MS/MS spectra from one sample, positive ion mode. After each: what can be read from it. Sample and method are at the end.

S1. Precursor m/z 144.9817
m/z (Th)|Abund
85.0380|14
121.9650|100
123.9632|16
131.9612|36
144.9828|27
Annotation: Reads as inorganic or metal-containing ion. Estimated probability 0.80. Retention 573 s.

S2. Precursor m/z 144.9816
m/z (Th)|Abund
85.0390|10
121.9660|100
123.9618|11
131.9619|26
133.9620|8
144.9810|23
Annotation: Reads as inorganic or metal-containing ion. Estimated probability 0.80. Retention 541 s.

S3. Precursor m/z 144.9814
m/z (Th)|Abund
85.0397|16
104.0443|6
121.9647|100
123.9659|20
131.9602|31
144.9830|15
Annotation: Reads as inorganic or metal-containing ion. Estimated probability 0.80. Retention 542 s.

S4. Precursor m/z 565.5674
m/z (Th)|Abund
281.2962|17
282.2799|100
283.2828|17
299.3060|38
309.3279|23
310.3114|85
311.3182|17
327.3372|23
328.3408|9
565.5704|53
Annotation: Ranked ion formulas (unconfirmed): C36H73N2O2+ 0.38. Retention 570 s.

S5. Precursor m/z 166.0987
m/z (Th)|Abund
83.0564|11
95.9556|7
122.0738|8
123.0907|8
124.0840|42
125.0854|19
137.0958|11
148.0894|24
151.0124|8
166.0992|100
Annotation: Not annotated. Retention 572 s.

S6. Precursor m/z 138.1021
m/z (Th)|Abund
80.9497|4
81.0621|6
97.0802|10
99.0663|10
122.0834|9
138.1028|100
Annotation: C7H12N3+; most likely C7H11N3 as [M+H]+. No structure assigned. Retention 599 s.

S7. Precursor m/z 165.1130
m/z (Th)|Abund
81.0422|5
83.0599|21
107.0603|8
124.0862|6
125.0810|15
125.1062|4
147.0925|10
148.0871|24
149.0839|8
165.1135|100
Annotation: Ion formula C8H13N4+; adduct and structure open. This scan alone may not settle the call. Estimated probability 0.93. Retention 600 s.
Assigned peaks: 83.0599 = C4H7N2+; 107.0603 = C6H7N2+; 124.0862 = C6H10N3+; 125.0810 = C5H9N4+; 125.1062 = C7H13N2+; 148.0871 = C8H10N3+; 165.1135 = C8H13N4+ precursor

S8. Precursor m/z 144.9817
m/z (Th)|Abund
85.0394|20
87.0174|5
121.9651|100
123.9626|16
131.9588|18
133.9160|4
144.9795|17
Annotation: Reads as inorganic or metal-containing ion. Estimated probability 0.80. Retention 528 s.

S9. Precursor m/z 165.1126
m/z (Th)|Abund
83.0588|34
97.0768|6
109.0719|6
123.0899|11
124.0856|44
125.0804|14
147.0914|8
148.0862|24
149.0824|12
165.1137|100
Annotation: Ion formula C8H13N4+; adduct and structure open. This scan alone may not settle the call. Estimated probability 0.96. Retention 598 s.
Assigned peaks: 97.0768 = C5H9N2+; 124.0856 = C6H10N3+; 148.0862 = C8H10N3+; 149.0824 = C7H9N4+; 165.1137 = C8H13N4+ precursor

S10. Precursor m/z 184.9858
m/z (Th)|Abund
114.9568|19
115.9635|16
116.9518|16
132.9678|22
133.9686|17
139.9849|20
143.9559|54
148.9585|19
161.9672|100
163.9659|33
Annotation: Reads as inorganic or metal-containing ion. This scan alone may not settle the call. Estimated probability 0.74. Retention 590 s.

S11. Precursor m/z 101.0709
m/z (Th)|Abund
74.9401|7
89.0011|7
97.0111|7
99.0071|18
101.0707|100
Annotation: Best ion formula, uncertain: C4H9N2O+. Retention 562 s.

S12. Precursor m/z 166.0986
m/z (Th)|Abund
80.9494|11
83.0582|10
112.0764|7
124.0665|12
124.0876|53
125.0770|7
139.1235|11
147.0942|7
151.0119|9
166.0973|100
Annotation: Best ion formula, uncertain: C8H12N3O+. This scan alone may not settle the call. Retention 574 s.

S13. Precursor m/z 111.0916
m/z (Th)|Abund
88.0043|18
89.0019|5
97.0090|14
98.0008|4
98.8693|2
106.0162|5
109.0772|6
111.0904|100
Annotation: Ion formula C6H11N2+; adduct and structure open. This scan alone may not settle the call. Retention 598 s.

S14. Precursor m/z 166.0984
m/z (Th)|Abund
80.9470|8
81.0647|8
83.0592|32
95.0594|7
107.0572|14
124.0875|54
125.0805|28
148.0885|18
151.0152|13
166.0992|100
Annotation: Neutral losses: H2O to 148.0885, C2H2O to 124.0875. Retention 547 s.

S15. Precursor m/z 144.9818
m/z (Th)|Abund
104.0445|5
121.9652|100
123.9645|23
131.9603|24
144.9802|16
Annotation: Reads as inorganic or metal-containing ion. Estimated probability 0.80. Retention 536 s.

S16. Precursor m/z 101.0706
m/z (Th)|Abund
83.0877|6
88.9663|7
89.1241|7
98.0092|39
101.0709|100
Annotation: Best ion formula, uncertain: C4H9N2O+. Retention 561 s.

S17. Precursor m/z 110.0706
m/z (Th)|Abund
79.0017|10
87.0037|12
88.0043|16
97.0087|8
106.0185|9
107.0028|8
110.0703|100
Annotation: Ion formula C5H8N3+; adduct and structure open. This scan alone may not settle the call. Retention 592 s.

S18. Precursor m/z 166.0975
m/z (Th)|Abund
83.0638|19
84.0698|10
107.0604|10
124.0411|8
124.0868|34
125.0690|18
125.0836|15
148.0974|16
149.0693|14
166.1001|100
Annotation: Neutral losses: NH3 to 149.0693, C2H2O to 124.0868. Retention 546 s.

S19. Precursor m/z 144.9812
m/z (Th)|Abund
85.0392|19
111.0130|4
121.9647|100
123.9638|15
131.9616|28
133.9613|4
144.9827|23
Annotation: Reads as inorganic or metal-containing ion. Estimated probability 0.80. Retention 542 s.

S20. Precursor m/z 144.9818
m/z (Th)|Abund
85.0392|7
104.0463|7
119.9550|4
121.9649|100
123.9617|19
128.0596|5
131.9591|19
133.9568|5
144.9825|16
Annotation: Reads as inorganic or metal-containing ion. Estimated probability 0.80. Retention 518 s.

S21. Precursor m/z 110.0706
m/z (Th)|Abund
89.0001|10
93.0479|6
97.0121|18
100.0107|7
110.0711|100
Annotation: Best ion formula, uncertain: C5H8N3+. Retention 597 s.

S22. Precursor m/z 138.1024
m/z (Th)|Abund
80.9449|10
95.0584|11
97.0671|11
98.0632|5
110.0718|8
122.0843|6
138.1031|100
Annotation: Ion formula C7H12N3+; adduct and structure open. This scan alone may not settle the call. Retention 595 s.

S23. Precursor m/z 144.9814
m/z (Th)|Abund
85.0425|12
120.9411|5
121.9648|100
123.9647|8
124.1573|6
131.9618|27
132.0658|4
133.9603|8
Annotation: Reads as inorganic or metal-containing ion. Estimated probability 0.80. Retention 526 s.

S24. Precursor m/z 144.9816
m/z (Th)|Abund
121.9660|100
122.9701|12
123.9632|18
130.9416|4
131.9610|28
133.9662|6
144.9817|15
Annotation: Reads as inorganic or metal-containing ion. Estimated probability 0.80. Retention 572 s.

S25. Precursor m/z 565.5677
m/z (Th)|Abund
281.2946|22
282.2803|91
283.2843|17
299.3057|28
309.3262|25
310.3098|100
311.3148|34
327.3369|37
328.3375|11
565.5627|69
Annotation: [M+H]+ of C36H72N2O2; probably N-[2-(hexadecanoylamino)ethyl]octadecanamide, CCCCCCCCCCCCCCCCCC(=O)NCCNC(=O)CCCCCCCCCCCCCCC or a near isomer. Estimated probability 0.72. Retention 570 s.
Ranked candidates for C36H72N2O2 [M+H]+: N-[2-(hexadecanoylamino)ethyl]octadecanamide, CCCCCCCCCCCCCCCCCC(=O)NCCNC(=O)CCCCCCCCCCCCCCC 0.72; something else 0.28
Assigned peaks: 281.2946 = C18H37N2+; 299.3057 = C18H39N2O+; 309.3262 = C20H41N2+; 310.3098 = C20H40NO+; 327.3369 = C20H43N2O+; 565.5627 = C36H73N2O2+ precursor

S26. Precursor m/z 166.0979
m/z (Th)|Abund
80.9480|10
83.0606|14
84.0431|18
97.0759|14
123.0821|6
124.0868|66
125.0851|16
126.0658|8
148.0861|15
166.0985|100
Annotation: Neutral losses: H2O to 148.0861, C2H2O to 124.0868. Ranked ion formulas (unconfirmed): C8H12N3O+ 0.83. If right, neutral C8H11N3O, [M+H]+. Assuming C8H12N3O+: assigned ions: 148.0861 C8H10N3+, 126.0658 C5H8N3O+, 124.0868 C6H10N3+, 97.0759 C5H9N2+, 84.0431 C4H6NO+, 83.0606 C4H7N2+. Retention 573 s.

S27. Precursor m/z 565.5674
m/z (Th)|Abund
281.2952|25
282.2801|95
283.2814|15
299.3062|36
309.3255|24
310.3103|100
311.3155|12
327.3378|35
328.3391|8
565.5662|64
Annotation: [M+H]+ of C36H72N2O2; probably N-[2-(hexadecanoylamino)ethyl]octadecanamide, CCCCCCCCCCCCCCCCCC(=O)NCCNC(=O)CCCCCCCCCCCCCCC or a near isomer. Likely class: Fatty Acyls. Estimated probability 0.73. Retention 572 s.
Ranked candidates for C36H72N2O2 [M+H]+: N-[2-(hexadecanoylamino)ethyl]octadecanamide, CCCCCCCCCCCCCCCCCC(=O)NCCNC(=O)CCCCCCCCCCCCCCC 0.73; something else 0.27
Assigned peaks: 281.2952 = C18H37N2+; 282.2801 = C18H36NO+; 299.3062 = C18H39N2O+; 309.3255 = C20H41N2+; 310.3103 = C20H40NO+; 327.3378 = C20H43N2O+; 565.5662 = C36H73N2O2+ precursor

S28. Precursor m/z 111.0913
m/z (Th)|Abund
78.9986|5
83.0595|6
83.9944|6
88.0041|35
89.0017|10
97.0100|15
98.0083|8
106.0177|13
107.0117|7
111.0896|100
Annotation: Neutral losses: C2H4 to 83.0595. Retention 596 s.

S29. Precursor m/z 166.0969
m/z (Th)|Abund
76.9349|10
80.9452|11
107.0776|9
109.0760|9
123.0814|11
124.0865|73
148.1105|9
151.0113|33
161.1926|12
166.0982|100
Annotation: Ion formula C8H12N3O+; adduct and structure open. This scan alone may not settle the call. Retention 545 s.

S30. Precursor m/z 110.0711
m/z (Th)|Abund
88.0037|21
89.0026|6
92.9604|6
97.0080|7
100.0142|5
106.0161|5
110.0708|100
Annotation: Best ion formula, uncertain: C5H8N3+. This scan alone may not settle the call. Retention 594 s.

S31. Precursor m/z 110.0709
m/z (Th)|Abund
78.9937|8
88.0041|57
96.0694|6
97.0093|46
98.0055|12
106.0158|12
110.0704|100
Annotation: Ion formula C5H8N3+; adduct and structure open. This scan alone may not settle the call. Retention 591 s.

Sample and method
Species named by the depositors: Homo sapiens
Acquired on: maXis
Preparation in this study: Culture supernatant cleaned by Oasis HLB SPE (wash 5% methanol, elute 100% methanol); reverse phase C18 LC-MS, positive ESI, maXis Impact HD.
This injection: strain: Lactobacillus gasseri EX336960VC16; material: culture supernatant; extract: SPE, 100% methanol elution; medium: tryptic soy broth; setting: anaerobic; method: C18 reverse phase, positive ESI, maXis Impact HD
Dataset: HMP cultures full set
MassIVE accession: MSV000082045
